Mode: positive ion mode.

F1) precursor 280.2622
strong (>30%): 55.0548 [C4H7+] 69.0694 [C5H9+] 95.0858 [C7H11+] 97.1006 [C7H13+] 263.2385 [C18H31O+ loss of NH3] 109.1021 [C8H13+] 81.0700 [C6H9+] 128.1059 [C7H14NO+] 67.0552 [C5H7+] 57.0718 83.0852 [C6H11+] 123.1169 [C9H15+] 100.0749 [C5H10NO+]
medium (5-30%): 97.0640 [C6H9O+] 114.0918 [C6H12NO+] 121.1017 [C9H13+] 111.1161 [C8H15+] 84.0823 111.0787 184.1698 [C11H22NO+ loss of C7H12] 86.0616 245.2259 [C18H29+ loss of H2O + NH3] 98.0965 [C6H12N+] 71.0862 [C5H11+] 107.0839 153.1324 280.2582 57.0343 [C3H5O+]
Which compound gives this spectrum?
Tentatively the lipid FA 18:2 amide (C18H33NO, [M+H]+). It comes off at 10.7 min.

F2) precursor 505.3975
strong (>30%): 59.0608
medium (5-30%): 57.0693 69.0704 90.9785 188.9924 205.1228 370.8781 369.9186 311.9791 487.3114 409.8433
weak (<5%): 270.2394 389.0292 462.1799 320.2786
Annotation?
By mass alone: 69.0704 C5H9+, 59.0608 C2H7N2+, 57.0693 C4H9+. Candidate ion formulas, none certain: C30H53N2O4+ 0.22. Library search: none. It comes off at 11.3 min.

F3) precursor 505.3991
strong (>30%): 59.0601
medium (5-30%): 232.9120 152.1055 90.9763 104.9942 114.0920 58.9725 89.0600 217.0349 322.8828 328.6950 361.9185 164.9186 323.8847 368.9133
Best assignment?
By mass alone: 114.0920 C6H12NO+, 89.0600 C4H9O2+, 59.0601 C2H7N2+. Formula: undetermined. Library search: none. It comes off at 11.6 min.

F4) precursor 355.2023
strong (>30%): 86.0960 [C5H12N+]
medium (5-30%): 91.0546 [C7H7+] 355.2021 [C21H27N2O3+ (precursor)] 87.1001 93.0701 [C7H9+] 90.9767 263.1402 [C14H19N2O3+ loss of C7H8] 127.0924 247.1425 [C14H19N2O2+] 174.1104 321.1439 143.0846 [C11H11+] 91.0726 290.1832 226.9654 161.0166 100.1115 [C6H14N+] 261.1119 123.1167 [C9H15+]
weak (<5%): 142.9678 84.0799 [C5H10N+] 235.0983
Which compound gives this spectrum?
Best ion formula, uncertain: C21H27N2O3+. This scan alone may not settle the call. It comes off at 11.8 min.

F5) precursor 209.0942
strong (>30%): 72.0447 [C3H6NO+]
medium (5-30%): 78.9850 [CH3O2S+] 192.0697 [C7H14NO3S+ loss of NH3] 173.0759 146.0652 173.0974 96.9950 [CH5O3S+] 109.0878 138.0611 57.0338 [C3H5O+] 121.0479 97.0620 209.0954 [C7H17N2O3S+ (precursor)] 109.1061
Best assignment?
Best ion formula, uncertain: C7H17N2O3S+. It comes off at 12.0 min.

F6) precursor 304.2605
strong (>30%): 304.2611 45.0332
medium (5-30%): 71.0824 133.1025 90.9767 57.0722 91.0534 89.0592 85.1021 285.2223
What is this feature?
Best ion formula, uncertain: C18H35NNaO+. This ion alone may not settle the call. It comes off at 12.5 min.

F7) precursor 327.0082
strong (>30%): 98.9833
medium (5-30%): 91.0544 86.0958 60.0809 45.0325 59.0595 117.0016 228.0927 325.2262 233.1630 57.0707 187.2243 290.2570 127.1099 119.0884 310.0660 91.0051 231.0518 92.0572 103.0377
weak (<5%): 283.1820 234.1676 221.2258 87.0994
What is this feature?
By mass alone: 103.0377 C4H7O3+, 91.0544 C7H7+, 86.0958 C5H12N+, 60.0809 C3H10N+, 59.0595 C2H7N2+, 57.0707 C4H9+, 45.0325 C2H5O+. Commonly read as 91.0544 (benzyl or tropylium), 86.0958 (leucine or isoleucine immonium), though other structures fit. Candidate ion formulas, none certain: C7H16KN2O6S2+ 0.14. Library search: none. It comes off at 12.6 min.

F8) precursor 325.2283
strong (>30%): 91.0540 [C7H7+ benzyl/tropylium] 86.0968 [C5H12N+] 98.9826
medium (5-30%): 233.1660 [C14H21N2O+ loss of C7H8] 92.0580 81.9954 91.0840 109.1009 [C8H13+] 325.2246 [C21H29N2O+ (precursor)] 72.0454 [C3H6NO+] 147.1171 [C11H15+] 81.0682 83.0849 [C6H11+] 84.0804 [C5H10N+] 58.0740 85.9415 59.0603 [C2H7N2+] 135.0985 138.0654 69.0702 [C5H9+] 90.9773 80.9738 119.0872 144.0926 234.1237 116.9935 85.1008 [C6H13+] 159.0542 [C9H7N2O+]
What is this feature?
[M]+ of C21H29N2O, probably Denatonium, CC[N+](CC)(CC(=O)Nc1c(C)cccc1C)Cc1ccccc1. Likely class: Carboxylic acids and derivatives. It comes off at 13.3 min.
Candidates for C21H29N2O [M]+, with the chance of each: Denatonium, CC[N+](CC)(CC(=O)Nc1c(C)cccc1C)Cc1ccccc1 0.84; not listed 0.16

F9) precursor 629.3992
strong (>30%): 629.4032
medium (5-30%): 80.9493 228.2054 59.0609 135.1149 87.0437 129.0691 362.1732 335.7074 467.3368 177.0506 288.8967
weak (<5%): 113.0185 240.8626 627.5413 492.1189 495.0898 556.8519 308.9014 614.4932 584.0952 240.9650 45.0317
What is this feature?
By mass alone: 87.0437 C4H7O2+, 59.0609 C2H7N2+. Formula: undetermined. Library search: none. It comes off at 13.3 min.

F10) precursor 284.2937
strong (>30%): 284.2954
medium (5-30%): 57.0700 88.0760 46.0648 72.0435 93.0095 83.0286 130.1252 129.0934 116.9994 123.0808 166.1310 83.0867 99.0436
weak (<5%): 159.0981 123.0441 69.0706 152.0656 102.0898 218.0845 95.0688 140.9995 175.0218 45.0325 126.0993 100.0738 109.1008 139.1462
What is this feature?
Ion C18H38NO+, likely [M+H]+ of C18H37NO; structure open. It comes off at 13.4 min.

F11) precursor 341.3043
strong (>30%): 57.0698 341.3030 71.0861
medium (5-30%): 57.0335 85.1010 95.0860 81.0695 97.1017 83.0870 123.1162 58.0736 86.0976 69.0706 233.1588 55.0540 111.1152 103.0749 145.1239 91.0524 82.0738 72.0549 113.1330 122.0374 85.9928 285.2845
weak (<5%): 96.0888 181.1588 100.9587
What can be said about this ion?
By mass alone: 123.1162 C9H15+, 113.1330 C8H17+, 97.1017 C7H13+, 95.0860 C7H11+, 85.1010 C6H13+, 81.0695 C6H9+, 72.0549 C2H6N3+, 71.0861 C5H11+, 69.0706 C5H9+, 57.0698 C4H9+, 57.0335 C3H5O+, 55.0540 C4H7+. Formula: undetermined. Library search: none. It comes off at 13.6 min.

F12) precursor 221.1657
strong (>30%): 91.0542 [C7H7+]
medium (5-30%): 149.0258 97.0666 45.0334 [C2H5O+] 107.0852 [C8H11+] 164.1073 [C10H14NO+ loss of C3H7N] 90.0450 117.0704 [C9H9+] 86.0959 [C5H12N+] 153.0571 123.1156 [C9H15+ loss of C4H6N2O] 130.0823 120.0875 129.1013 [C6H13N2O+ loss of C7H8] 185.1112
Best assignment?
Best ion formula, uncertain: C13H21N2O+. This scan alone may not settle the call. It comes off at 13.7 min.

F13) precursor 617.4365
strong (>30%): 177.0544 [C10H9O3+] 617.4393 [C37H61O7+ (precursor)]
medium (5-30%): 145.0268 69.0748 364.0906 265.1474 420.7685 146.0308 179.0631 355.1943 115.0735 123.9100 178.0605
weak (<5%): 569.2088 350.0267 352.8860 423.1926 574.8412 615.4229 337.9283
Annotation?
Ion C37H61O7+, likely [M+H]+ of C37H60O7; structure open. This scan alone may not settle the call. It comes off at 14.0 min.
Candidates for C37H60O7 [M+H]+, with the chance of each: COc1cc(C=CC(=O)OCC2COC(=O)CCCCCCCCCCCCCCCCCCCCCCCO2)ccc1O 0.15; not listed 0.85

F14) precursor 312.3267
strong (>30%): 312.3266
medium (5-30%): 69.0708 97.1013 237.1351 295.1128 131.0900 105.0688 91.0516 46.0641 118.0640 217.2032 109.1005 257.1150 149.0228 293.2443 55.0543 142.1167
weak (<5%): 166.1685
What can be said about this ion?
Best ion formula, uncertain: C20H42NO+. This scan alone may not settle the call. It comes off at 14.5 min.

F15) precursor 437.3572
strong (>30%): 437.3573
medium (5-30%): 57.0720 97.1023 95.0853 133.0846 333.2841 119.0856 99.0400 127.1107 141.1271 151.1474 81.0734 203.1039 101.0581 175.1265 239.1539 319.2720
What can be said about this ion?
By mass alone: 119.0856 C9H11+, 95.0853 C7H11+. Formula: undetermined. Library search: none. It comes off at 15.4 min.

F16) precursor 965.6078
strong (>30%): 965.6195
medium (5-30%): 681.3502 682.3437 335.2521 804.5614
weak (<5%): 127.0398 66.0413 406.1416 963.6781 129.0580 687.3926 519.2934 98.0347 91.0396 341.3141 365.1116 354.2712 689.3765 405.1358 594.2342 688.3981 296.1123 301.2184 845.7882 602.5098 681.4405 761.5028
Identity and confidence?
Best ion formula, uncertain: C53H90O13P+. It comes off at 16.0 min.

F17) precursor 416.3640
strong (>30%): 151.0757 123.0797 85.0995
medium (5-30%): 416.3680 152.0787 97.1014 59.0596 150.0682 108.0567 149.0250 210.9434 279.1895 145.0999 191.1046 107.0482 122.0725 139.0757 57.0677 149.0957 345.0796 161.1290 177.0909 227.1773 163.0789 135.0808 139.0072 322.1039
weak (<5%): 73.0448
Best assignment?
By mass alone: 135.0808 C9H11O+, 97.1014 C7H13+, 59.0596 C2H7N2+. Formula: undetermined. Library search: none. It comes off at 16.4 min.

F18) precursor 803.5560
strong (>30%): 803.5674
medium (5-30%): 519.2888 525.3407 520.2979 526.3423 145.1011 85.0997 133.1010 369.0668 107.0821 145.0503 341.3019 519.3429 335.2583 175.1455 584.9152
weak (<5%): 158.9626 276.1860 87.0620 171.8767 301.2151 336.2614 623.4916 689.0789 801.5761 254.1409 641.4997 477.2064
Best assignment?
Losses from the precursor: C6H12O6 to 623.4916. By mass alone: 145.1011 C11H13+, 133.1010 C10H13+. Formula: undetermined. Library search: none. It comes off at 16.7 min.

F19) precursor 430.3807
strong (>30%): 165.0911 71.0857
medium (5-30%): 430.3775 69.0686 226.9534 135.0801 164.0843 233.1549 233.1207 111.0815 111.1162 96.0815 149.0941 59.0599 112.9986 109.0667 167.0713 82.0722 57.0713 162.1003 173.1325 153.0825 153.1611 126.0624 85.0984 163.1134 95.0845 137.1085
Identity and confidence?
By mass alone: 173.1325 C13H17+, 111.1162 C8H15+, 111.0815 C7H11O+, 96.0815 C6H10N+, 71.0857 C5H11+, 69.0686 C5H9+, 59.0599 C2H7N2+. Formula: undetermined. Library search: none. It comes off at 16.8 min.

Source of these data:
Species: Nepenthes x ventrata
Acquired on: Bruker Daltonics maXis series
Study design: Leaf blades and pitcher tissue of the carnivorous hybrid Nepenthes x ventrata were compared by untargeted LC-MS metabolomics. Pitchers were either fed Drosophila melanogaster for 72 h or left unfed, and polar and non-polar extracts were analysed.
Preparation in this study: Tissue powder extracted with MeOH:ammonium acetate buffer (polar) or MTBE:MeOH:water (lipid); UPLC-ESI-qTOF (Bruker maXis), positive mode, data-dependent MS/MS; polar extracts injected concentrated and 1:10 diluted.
Treatment: untreated (no prey)
Extract: non-polar (MTBE)
Material: leaf blade
Method: diluted 1:10 injection, positive mode
Time: 72 h
Dataset: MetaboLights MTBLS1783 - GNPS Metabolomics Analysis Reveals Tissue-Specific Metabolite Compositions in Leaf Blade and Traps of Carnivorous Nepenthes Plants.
